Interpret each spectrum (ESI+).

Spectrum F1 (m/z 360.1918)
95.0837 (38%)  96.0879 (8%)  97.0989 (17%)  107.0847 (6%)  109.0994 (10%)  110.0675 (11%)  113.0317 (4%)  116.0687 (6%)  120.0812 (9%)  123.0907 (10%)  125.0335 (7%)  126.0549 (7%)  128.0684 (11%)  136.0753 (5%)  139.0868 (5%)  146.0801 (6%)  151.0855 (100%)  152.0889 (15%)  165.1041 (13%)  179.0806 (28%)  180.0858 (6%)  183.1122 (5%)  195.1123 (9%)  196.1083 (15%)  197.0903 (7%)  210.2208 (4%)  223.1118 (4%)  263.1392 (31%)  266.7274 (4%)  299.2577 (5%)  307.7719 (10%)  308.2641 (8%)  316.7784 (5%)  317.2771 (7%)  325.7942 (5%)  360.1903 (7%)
Best ion formula, uncertain: C19H26N3O4+. A better scan would help confirm this. Eluted at 312 s.
Peak assignments: 95.0837 C7H11+; 97.0989 C7H13+; 107.0847 C8H11+; 109.0994 C8H13+; 113.0317 C4H5N2O2+; 116.0687 C5H10NO2+; 120.0812 C8H10N+; 123.0907 C7H11N2+; 125.0335 C5H5N2O2+; 126.0549 C6H8NO2+; 128.0684 C6H10NO2+; 136.0753 C8H10NO+; 139.0868 C7H11N2O+; 146.0801 C6H12NO3+; 151.0855 C8H11N2O+; 179.0806 C9H11N2O2+; 183.1122 C9H15N2O2+; 195.1123 C10H15N2O2+; 197.0903 C9H13N2O3+; 223.1118 C16H15O+; 360.1903 C19H26N3O4+ precursor
Possible structures for C19H25N3O4 [M+H]+ (probability): Pro-Pro-Phe, O=C(O)C(Cc1ccccc1)NC(=O)C1CCCN1C(=O)C1CCCN1, p=25%; Pro-Phe-Pro, O=C(NC(Cc1ccccc1)C(=O)N1CCCC1C(=O)O)C1CCCN1, p=6%; Phe-Pro-Pro, NC(Cc1ccccc1)C(=O)N1CCCC1C(=O)N1CCCC1C(=O)O, p=4%; not listed, p=65%

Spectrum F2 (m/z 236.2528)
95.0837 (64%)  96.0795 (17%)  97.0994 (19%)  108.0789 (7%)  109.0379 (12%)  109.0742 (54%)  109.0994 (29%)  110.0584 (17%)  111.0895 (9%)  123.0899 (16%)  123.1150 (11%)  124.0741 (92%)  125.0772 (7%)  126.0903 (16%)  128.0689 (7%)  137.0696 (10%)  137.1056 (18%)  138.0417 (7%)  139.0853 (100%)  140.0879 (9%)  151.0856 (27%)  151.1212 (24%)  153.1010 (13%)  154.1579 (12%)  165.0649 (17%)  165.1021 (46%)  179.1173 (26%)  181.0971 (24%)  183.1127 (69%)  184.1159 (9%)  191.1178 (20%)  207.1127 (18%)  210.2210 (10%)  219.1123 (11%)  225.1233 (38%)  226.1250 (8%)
Unassigned. Eluted at 316 s.

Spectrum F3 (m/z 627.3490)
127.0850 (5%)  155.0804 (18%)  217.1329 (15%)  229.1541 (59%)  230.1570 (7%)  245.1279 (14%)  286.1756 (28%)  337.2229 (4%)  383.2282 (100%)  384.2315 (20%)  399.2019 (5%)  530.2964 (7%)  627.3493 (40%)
[M+H]+ of C32H46N6O7; probably Isoleucine, L-prolyl-phenylalanyl-prolylglycyl-prolyl-, CCC(C)C(NC(=O)C1CCCN1C(=O)CNC(=O)C1CCCN1C(=O)C(Cc1ccccc1)NC(=O)C1CCCN1)C(=O)O or a near isomer. Likely class: Polypeptides. Eluted at 318 s.
Peak assignments: 127.0850 C6H11N2O+; 155.0804 C7H11N2O2+; 217.1329 C13H17N2O+; 399.2019 C21H27N4O4+; 530.2964 C27H40N5O6+; 627.3493 C32H47N6O7+ precursor
Possible structures for C32H46N6O7 [M+H]+ (probability): Isoleucine, L-prolyl-phenylalanyl-prolylglycyl-prolyl-, CCC(C)C(NC(=O)C1CCCN1C(=O)CNC(=O)C1CCCN1C(=O)C(Cc1ccccc1)NC(=O)C1CCCN1)C(=O)O, p=71%; CC(C)CC(NC(=O)C1CCCN1C(=O)CNC(=O)C1CCCN1C(=O)C(Cc1ccccc1)NC(=O)C1CCCN1)C(=O)O (in silico), p=3%; not listed, p=26%

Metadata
Species: Xenorhabdus
MS platform: impact
Preparation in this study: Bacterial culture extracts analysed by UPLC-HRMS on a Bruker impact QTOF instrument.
Dataset: Xenorhabdus Photorhabdus GoetheUni
MassIVE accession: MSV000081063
